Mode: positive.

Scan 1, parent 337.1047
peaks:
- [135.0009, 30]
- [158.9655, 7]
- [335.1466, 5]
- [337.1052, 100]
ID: Tentative composition C18H18NaO5+. Elutes at 770 s.

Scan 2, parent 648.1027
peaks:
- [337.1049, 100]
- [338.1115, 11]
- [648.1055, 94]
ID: Candidate ion formulas, none certain: C23H31NNaO15S2+ (score 0.40, explains 77%). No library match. Elutes at 686 s.

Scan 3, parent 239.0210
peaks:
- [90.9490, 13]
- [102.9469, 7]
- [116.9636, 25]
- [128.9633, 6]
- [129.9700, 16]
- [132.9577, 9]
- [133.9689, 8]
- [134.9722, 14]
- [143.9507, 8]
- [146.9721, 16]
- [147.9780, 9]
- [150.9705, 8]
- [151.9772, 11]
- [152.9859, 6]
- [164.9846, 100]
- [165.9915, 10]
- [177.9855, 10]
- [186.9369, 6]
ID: Likely inorganic or metal-containing ion. Elutes at 816 s.

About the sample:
Source given for the study: food metagenome
Acquired on: maXis
Study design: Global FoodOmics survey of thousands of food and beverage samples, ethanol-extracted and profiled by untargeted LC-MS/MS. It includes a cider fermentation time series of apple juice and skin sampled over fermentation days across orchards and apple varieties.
This injection: extract: ethanol-water; method: C18 reverse phase, positive ESI, maXis Impact HD; material: beverage
Study: GFOP - Food - Plate1-26;28
